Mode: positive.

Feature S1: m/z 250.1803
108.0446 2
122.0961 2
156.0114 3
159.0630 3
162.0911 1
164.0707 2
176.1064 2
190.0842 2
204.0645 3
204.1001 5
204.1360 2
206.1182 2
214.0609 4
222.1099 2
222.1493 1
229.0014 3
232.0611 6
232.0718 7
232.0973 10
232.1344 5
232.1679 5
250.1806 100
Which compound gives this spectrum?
Ion formula probably C15H24NO2+. Observed at 3.5 min.

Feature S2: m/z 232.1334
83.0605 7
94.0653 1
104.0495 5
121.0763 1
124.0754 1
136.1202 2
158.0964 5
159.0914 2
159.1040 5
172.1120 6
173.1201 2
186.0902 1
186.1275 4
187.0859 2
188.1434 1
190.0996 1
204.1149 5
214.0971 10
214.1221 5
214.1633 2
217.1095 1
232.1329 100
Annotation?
Composition C14H18NO2+; not identified further. Observed at 3.3 min.

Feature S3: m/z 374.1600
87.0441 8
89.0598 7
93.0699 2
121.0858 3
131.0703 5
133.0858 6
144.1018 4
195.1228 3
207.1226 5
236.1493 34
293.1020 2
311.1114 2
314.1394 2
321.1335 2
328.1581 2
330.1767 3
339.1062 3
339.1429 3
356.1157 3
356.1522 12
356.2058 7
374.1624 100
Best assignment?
Low-mass fragments fit 133.0858 C6H13O3+, 89.0598 C4H9O2+, 87.0441 C4H7O2+. Observed at 3.5 min.

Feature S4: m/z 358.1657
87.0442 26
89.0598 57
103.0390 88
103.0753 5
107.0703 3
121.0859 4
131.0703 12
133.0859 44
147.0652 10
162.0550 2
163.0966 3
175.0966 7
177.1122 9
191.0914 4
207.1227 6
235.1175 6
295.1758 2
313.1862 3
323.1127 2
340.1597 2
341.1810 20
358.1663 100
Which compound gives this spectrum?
Ranked ion formulas (unconfirmed): C20H24NO5+ (score 0.66, explains 82%). Low-mass fragments fit 133.0859 C6H13O3+, 103.0390 C4H7O3+, 89.0598 C4H9O2+. Observed at 3.4 min.

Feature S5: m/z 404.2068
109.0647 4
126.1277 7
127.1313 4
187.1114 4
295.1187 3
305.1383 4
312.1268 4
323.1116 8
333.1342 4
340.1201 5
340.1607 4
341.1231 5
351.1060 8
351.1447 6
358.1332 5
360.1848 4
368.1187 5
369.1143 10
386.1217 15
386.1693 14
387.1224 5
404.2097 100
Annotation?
Low-mass fragments fit 126.1277 C8H16N+, 109.0647 C7H9O+. Observed at 3.5 min.

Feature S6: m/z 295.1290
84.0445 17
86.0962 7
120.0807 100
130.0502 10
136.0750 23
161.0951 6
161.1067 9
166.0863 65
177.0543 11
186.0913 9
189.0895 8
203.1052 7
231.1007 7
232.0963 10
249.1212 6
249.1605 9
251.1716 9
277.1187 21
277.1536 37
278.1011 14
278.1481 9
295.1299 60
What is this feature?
Likely Glutamylphenylalanine, NC(CCC(=O)NC(Cc1ccccc1)C(=O)O)C(=O)O (C14H18N2O5, [M+H]+). Class: Carboxylic acids and derivatives. Observed at 3.2 min.
Chance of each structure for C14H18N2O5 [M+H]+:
- Glutamylphenylalanine, NC(CCC(=O)NC(Cc1ccccc1)C(=O)O)C(=O)O 79%
- something else 21%

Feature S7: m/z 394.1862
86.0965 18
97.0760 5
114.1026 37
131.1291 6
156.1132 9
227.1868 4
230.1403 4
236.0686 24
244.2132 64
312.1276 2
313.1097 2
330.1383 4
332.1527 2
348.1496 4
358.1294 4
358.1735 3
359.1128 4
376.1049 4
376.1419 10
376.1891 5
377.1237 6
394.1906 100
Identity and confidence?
Low-mass fragments fit 156.1132 C7H14N3O+, 114.1026 C5H12N3+, 86.0965 C5H12N+. Observed at 3.4 min.

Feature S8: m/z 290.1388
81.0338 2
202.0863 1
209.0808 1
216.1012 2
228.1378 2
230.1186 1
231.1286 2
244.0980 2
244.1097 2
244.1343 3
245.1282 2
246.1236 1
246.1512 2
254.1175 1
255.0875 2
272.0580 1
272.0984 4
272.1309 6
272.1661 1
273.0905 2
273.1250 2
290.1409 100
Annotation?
Losses from the precursor: 2 H2O to 254.1175, CH2O2 to 244.1343, C2H4O2 to 230.1186. Low-mass fragments fit 81.0338 C5H5O+. Observed at 3.2 min.

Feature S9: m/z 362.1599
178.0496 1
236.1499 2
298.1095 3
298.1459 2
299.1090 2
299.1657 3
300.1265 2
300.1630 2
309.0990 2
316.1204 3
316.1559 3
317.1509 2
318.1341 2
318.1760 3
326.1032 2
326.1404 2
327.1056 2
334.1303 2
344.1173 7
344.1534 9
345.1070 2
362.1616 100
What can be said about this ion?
Unknown. Observed at 3.2 min.

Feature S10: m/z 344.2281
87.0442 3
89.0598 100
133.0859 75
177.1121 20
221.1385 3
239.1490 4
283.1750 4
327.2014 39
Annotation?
Likely heptaethylene glycol, OCCOCCOCCOCCOCCOCCOCCO (C14H30O8, [M+NH4]+). Class: Organooxygen compounds. Observed at 3.3 min.
Chance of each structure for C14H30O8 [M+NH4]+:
- heptaethylene glycol, OCCOCCOCCOCCOCCOCCOCCO 80%
- something else 20%

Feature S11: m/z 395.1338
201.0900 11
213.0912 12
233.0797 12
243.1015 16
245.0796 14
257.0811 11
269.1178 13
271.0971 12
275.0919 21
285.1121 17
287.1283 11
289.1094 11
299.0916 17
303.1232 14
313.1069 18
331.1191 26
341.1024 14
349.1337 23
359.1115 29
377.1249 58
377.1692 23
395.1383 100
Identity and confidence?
Losses from the precursor: 2 H2O to 359.1115, 3 H2O to 341.1024, C6H10O5 to 233.0797. Observed at 3.2 min.

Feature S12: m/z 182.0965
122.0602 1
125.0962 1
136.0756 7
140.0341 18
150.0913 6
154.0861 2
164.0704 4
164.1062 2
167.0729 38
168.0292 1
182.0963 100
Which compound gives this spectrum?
C13H12N+; most likely C13H11N as [M+H]+. No structure assigned. Observed at 3.5 min.

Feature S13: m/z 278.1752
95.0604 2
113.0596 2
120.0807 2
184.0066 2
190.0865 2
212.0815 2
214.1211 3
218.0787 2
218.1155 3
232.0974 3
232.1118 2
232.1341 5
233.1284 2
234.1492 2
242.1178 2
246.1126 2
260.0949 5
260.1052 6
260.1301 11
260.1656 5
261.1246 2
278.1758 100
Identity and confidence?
Ion formula probably C16H24NO3+. Observed at 3.5 min.

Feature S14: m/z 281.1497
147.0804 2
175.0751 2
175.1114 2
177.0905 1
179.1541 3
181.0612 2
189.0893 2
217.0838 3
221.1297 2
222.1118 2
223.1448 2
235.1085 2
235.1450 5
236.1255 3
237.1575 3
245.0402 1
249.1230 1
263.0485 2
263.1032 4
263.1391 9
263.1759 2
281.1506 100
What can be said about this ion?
Ion formula probably C14H21N2O4+. Observed at 3.2 min.
Chance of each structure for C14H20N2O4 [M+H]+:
- CCC(C)C(N=Cc1c(CO)cnc(C)c1O)C(=O)O 15%
- something else 85%

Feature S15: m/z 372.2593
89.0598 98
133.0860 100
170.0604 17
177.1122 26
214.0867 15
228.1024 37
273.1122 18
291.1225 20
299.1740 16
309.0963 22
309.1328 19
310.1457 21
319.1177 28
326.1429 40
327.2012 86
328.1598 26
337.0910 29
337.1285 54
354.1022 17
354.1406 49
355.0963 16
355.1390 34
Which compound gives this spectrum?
Ion formula probably C16H38NO8+. Observed at 3.3 min.

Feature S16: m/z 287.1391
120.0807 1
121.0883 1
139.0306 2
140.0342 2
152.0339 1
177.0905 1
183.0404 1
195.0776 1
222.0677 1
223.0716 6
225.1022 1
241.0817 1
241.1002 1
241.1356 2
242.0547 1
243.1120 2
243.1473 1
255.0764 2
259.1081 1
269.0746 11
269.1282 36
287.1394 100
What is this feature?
C16H19N2O3+; most likely C16H18N2O3 as [M+H]+. No structure assigned. Observed at 3.4 min.

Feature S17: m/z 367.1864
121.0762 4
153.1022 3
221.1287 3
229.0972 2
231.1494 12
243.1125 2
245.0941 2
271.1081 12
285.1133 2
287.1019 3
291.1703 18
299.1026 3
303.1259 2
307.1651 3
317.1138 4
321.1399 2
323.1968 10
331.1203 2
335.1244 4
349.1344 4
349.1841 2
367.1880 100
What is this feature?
Ranked ion formulas (unconfirmed): C18H27N2O6+ (score 0.46, explains 57%). Losses from the precursor: CO2 to 323.1968, C2H4O2 to 307.1651, C6H10O4 to 221.1287. Low-mass fragments fit 153.1022 C8H13N2O+, 121.0762 C7H9N2+. Observed at 3.4 min.

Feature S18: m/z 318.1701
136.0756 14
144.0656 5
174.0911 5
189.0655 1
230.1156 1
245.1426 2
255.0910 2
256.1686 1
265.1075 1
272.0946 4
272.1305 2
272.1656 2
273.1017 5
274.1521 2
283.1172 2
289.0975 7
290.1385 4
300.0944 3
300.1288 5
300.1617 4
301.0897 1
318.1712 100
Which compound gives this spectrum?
Ion formula probably C18H24NO4+. This scan alone may not settle the call. Observed at 3.5 min.

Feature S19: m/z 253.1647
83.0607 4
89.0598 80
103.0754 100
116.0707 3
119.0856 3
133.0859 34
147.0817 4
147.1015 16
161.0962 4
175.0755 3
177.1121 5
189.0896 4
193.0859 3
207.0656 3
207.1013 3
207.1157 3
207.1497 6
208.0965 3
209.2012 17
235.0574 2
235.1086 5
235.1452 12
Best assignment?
Ranked ion formulas (unconfirmed): C11H25O6+ (score 0.61, explains 52%). Top candidate: [M+H]+ of C11H24O6. Low-mass fragments fit 133.0859 C6H13O3+, 103.0754 C5H11O2+, 89.0598 C4H9O2+. Observed at 3.3 min.

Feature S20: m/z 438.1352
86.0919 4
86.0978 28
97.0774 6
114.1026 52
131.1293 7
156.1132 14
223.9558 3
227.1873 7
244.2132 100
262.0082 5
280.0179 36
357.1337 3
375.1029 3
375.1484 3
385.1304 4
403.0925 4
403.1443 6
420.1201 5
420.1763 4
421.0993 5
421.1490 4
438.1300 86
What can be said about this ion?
Low-mass fragments fit 156.1132 C7H14N3O+, 131.1293 C5H15N4+, 114.1026 C5H12N3+. Observed at 3.5 min.

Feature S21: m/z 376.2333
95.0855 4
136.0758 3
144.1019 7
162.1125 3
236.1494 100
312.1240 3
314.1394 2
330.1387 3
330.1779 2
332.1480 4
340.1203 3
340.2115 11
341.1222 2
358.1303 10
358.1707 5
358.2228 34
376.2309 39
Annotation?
A weak lead: LDGTS 8:1;O, C18H33NO7, [M+H]+. Observed at 3.4 min.

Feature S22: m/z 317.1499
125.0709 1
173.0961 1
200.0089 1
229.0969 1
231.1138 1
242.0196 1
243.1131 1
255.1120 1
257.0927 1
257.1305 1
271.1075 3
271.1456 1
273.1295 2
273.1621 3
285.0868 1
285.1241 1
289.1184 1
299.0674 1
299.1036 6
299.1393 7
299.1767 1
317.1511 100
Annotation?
Losses from the precursor: H2O to 299.1393, C2H4 to 289.1184, CH4O to 285.1241, C2H6O to 271.1075. Low-mass fragments fit 125.0709 C6H9N2O+. Observed at 3.5 min.

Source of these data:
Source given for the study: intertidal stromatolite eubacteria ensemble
MS platform: Q Exactive
Preparation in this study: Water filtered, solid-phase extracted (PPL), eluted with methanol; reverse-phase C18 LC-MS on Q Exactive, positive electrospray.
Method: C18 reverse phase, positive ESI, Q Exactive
Material: pool water (dissolved organic matter)
Setting: stromatolite barrage pool
Site: S1
Dataset: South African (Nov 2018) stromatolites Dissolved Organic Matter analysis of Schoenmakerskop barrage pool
